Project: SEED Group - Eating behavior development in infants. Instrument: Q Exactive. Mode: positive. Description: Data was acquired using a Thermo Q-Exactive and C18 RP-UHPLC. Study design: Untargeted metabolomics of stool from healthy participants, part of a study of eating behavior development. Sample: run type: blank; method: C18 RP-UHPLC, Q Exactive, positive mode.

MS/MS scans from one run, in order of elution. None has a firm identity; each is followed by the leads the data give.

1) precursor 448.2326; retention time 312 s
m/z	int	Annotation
402.849	140
334.860	52
297.132	271	C15H21O6+ loss of C9H13NO
275.782	39
250.723	41
243.882	38
159.176	43
151.076	39
133.065	999	C9H9O+
69.034	38
-> C24H34NO7+; most likely C24H30O7 as [M+NH4]+. No structure assigned. This scan alone may not settle the call. Estimated probability 0.91.

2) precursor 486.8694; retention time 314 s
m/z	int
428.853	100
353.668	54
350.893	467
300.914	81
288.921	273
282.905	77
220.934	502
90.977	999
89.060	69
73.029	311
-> Reads as inorganic or metal-containing ion. Estimated probability 0.80.

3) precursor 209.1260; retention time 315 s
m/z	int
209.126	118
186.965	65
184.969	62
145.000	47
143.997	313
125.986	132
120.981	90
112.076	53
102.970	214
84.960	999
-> The ion is C9H18N2NaO2+. This ion alone may not settle the call. Much of the strong signal is not assigned to this ion.

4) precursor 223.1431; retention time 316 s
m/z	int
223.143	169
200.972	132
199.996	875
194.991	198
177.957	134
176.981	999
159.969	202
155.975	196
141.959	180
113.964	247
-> No annotation.

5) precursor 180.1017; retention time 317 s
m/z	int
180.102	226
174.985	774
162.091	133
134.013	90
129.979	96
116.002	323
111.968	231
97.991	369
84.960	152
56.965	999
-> C10H14NO2+; most likely C10H13NO2 as [M+H]+. No structure assigned. Much of the strong signal is not assigned to this ion.

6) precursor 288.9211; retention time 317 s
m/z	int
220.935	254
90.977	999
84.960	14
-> Reads as inorganic or metal-containing ion. Estimated probability 0.80.

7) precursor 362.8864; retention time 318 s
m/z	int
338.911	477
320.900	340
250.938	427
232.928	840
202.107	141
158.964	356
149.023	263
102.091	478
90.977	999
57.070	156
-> Reads as inorganic or metal-containing ion. Estimated probability 0.80.

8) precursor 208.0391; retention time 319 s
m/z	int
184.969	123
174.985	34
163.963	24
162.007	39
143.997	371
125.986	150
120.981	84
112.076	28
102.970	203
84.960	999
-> Probably not a sample metabolite as such: calcium adduct ion, CaC7H10N3O2+. Estimated probability 0.66.

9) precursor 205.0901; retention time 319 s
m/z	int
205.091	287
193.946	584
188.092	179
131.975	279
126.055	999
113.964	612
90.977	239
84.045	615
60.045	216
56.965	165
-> The ion is C8H14NO5+. What was isolated is the M+1 isotope of that ion.

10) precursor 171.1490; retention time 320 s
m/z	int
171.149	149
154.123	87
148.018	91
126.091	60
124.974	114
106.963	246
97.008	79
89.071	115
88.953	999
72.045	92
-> Best ion formula, uncertain: C9H19N2O+. Much of the strong signal is not assigned to this ion.

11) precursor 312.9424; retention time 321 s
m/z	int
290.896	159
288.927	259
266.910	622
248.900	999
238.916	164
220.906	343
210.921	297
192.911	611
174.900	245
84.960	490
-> Reads as inorganic or metal-containing ion. Estimated probability 0.80.

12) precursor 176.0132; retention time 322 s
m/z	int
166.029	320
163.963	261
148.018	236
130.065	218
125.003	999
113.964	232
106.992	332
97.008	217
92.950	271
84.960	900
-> Probably not a sample metabolite as such: calcium adduct ion, CaC6H6N3O+. Estimated probability 0.90.

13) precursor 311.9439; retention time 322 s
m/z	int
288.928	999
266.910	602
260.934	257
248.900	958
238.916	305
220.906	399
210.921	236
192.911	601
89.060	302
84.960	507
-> Reads as inorganic or metal-containing ion. Estimated probability 0.80.

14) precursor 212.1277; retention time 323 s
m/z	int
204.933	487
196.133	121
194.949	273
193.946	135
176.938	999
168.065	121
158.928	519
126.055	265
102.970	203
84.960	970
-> Best ion formula, uncertain: C11H18NO3+. This scan alone may not settle the call. Much of the strong signal is not assigned to this ion.

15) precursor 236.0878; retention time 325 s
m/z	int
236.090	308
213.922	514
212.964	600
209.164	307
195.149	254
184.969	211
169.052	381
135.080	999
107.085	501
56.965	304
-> Fragments with one fitting formula: 135.080 C9H11O+, 107.085 C8H11+.

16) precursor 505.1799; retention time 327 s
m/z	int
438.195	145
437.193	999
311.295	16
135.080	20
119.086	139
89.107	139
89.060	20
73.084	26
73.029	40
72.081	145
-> Ranked ion formulas (unconfirmed): C24H29N2O10+ 0.15. Fragments with one fitting formula: 119.086 C9H11+, 89.107 C4H13N2+, 72.081 C4H10N+.

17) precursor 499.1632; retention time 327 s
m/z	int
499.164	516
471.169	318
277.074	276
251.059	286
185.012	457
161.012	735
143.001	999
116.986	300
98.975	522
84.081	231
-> Losses from the precursor: CO to 471.169. Fragments with one fitting formula: 84.081 C5H10N+. Often a marker: 84.081 (lysine or pipecolate immonium); isomers are possible.

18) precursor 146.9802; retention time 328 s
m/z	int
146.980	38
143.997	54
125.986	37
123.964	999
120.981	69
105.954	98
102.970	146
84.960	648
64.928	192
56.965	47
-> Reads as inorganic or metal-containing ion. Estimated probability 0.80.

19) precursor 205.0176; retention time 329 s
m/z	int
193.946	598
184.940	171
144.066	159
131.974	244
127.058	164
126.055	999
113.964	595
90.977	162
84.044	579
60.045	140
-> No confident match or formula.

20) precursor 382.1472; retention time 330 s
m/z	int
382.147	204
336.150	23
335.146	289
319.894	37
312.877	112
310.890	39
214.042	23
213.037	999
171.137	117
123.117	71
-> Ranked ion formulas (unconfirmed): C22H24NO3S+ 0.42; C16H25NNaO8+ 0.33. Fragments with one fitting formula: 123.117 C9H15+.

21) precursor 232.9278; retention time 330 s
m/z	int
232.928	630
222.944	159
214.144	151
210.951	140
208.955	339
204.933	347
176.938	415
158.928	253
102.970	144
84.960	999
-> Reads as inorganic or metal-containing ion. Estimated probability 0.80.

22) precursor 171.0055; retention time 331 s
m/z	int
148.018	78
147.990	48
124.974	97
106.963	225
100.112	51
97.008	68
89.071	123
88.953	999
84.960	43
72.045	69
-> No confident match or formula.

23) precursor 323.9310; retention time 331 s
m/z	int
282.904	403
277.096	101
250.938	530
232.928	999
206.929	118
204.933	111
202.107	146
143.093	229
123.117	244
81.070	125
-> Reads as inorganic or metal-containing ion. Estimated probability 0.80.

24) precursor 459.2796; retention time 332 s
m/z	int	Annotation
248.053	40
177.112	171	C8H17O4+
172.187	42
135.080	70	C9H11O+
133.086	606	C6H13O3+
119.086	392	C9H11+
89.060	999	C4H9O2+
87.044	60	C4H7O2+
78.987	36
73.029	233	C3H5O2+
-> Likely decaethylene glycol, OCCOCCOCCOCCOCCOCCOCCOCCOCCOCCO (C20H42O11, [M+H]+). Class: Organooxygen compounds. Estimated probability 0.89.
Candidates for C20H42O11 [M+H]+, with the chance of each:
- 0.89 decaethylene glycol, OCCOCCOCCOCCOCCOCCOCCOCCOCCOCCO
- 0.11 not listed

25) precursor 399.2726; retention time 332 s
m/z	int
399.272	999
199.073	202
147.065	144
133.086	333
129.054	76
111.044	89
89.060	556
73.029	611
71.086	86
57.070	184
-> Fragments with one fitting formula: 133.086 C6H13O3+, 129.054 C6H9O3+, 111.044 C6H7O2+, 89.060 C4H9O2+, 73.029 C3H5O2+, 71.086 C5H11+, 57.070 C4H9+. Often a marker: 133.086 (polyethylene glycol unit), 89.060 (polyethylene glycol unit); isomers are possible.

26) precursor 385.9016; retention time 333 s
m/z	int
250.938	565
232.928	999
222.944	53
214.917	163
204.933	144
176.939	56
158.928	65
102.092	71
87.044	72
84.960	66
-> Reads as inorganic or metal-containing ion. Estimated probability 0.80.

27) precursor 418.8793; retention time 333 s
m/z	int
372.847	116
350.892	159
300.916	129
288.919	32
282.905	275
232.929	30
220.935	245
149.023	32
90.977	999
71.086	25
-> Reads as inorganic or metal-containing ion. Estimated probability 0.80.

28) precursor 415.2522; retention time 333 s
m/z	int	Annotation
386.882	24
374.850	33
371.229	27
368.875	98
177.112	108	C8H17O4+
133.086	581	C6H13O3+
119.085	538	C9H11+
89.060	999	C4H9O2+
87.044	62	C4H7O2+
73.029	159	C3H5O2+
-> Likely Nonaethylene glycol, OCCOCCOCCOCCOCCOCCOCCOCCOCCO (C18H38O10, [M+H]+). Estimated probability 0.89.
Candidates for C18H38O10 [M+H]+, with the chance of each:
- 0.89 Nonaethylene glycol, OCCOCCOCCOCCOCCOCCOCCOCCOCCO
- 0.11 not listed

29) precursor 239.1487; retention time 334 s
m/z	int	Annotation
239.146	50	precursor
234.961	145
216.951	147
216.011	41
198.000	70
133.086	329	C6H13O3+ loss of C4H10O3
107.070	29
102.970	40
89.060	999	C4H9O2+ loss of C6H14O4
84.960	148
-> Likely pentaethylene glycol, OCCOCCOCCOCCOCCO (C10H22O6, [M+H]+). Estimated probability 0.87.
Candidates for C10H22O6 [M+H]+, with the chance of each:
- 0.87 pentaethylene glycol, OCCOCCOCCOCCOCCO
- 0.13 not listed

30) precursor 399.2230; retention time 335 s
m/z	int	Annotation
199.073	123
147.065	99	C6H11O4+
133.086	375	C6H13O3+
129.055	197	C6H9O3+
101.059	93	C5H9O2+
89.060	809	C4H9O2+
85.101	90	C6H13+
73.029	999	C3H5O2+
71.086	143	C5H11+
57.070	277	C4H9+
-> C17H35O10+; most likely C17H34O10 as [M+H]+. No structure assigned. Estimated probability 0.89.
Candidates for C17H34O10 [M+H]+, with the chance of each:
- 0.17 O=COCCOCCOCCOCCOCCOCCOCCOCCO (in silico)
- 0.15 O=C(O)CCOCCOCCOCCOCCOCCOCCOCCO
- 0.68 not listed
